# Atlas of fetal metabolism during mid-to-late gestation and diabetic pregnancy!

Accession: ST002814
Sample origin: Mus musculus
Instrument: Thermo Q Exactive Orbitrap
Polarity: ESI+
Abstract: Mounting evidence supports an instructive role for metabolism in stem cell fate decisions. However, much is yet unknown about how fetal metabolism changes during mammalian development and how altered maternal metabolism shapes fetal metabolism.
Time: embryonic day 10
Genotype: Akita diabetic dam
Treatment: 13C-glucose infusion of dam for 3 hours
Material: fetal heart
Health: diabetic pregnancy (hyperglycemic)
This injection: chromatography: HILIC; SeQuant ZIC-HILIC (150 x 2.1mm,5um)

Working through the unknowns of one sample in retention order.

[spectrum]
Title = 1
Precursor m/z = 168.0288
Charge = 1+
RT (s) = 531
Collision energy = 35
• m/z: 140.0341 | ab: 9999 | label: C6H6NO3+
• m/z: 168.0289 | ab: 9818 | label: C7H6NO4+ precursor
Call: Tentatively 2,6-Pyridinedicarboxylic acid, O=C(O)c1cccc(C(=O)O)n1 (C7H5NO4, [M+H]+). Likely class: Pyridines and derivatives.
Structure candidates for C7H5NO4 [M+H]+, most likely first: 2,6-Pyridinedicarboxylic acid, O=C(O)c1cccc(C(=O)O)n1, p=52%; 6-formyl-5-hydroxypyridine-2-carboxylic acid, O=Cc1nc(C(=O)O)ccc1O, p=5%; 6-formyl-4-oxo-1H-pyridine-2-carboxylic acid, O=Cc1cc(=O)cc(C(=O)O)[nH]1, p=3%; other, p=40%

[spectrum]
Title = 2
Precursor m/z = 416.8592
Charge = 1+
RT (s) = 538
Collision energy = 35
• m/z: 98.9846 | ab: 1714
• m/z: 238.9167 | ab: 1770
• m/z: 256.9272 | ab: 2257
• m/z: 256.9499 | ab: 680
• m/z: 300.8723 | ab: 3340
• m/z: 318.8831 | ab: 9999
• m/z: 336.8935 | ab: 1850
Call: Likely inorganic or metal-containing ion.

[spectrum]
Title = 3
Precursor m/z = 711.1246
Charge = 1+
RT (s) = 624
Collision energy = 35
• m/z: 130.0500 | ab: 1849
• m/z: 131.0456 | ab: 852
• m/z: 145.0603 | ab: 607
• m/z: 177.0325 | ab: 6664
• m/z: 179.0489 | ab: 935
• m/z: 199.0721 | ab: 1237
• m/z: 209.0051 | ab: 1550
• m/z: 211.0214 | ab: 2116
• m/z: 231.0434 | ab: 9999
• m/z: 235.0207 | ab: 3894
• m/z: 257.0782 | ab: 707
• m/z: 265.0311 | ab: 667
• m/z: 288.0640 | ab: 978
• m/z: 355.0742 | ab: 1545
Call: Small ions: 145.0603 C5H9N2O3+, 130.0500 C5H8NO3+.

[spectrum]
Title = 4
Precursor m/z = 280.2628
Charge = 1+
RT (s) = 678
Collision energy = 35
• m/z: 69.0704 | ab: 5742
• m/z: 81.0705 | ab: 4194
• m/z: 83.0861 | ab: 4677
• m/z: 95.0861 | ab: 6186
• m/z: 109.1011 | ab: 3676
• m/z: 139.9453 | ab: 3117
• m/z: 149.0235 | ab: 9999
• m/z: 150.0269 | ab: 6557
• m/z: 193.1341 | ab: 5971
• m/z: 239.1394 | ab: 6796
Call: Composition C18H34NO+; not identified further. Some main peaks are unassigned, so the spectrum may be mixed.

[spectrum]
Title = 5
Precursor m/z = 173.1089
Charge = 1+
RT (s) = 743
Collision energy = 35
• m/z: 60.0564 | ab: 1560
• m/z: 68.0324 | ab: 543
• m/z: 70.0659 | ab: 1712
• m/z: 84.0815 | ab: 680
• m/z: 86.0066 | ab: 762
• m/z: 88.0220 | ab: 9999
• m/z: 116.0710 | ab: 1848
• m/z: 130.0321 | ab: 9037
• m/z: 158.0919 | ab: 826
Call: Unassigned.

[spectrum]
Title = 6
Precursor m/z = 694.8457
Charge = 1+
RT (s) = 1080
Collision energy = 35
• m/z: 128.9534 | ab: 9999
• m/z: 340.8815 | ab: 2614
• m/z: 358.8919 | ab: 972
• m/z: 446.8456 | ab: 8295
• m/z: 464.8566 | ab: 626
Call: Likely inorganic or metal-containing ion.

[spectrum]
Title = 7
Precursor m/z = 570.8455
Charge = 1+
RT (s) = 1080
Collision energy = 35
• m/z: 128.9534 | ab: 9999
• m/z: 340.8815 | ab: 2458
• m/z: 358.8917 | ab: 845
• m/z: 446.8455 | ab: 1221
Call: Likely inorganic or metal-containing ion.

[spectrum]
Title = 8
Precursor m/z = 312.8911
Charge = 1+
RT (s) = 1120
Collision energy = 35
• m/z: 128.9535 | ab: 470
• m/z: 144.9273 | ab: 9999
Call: Likely inorganic or metal-containing ion.
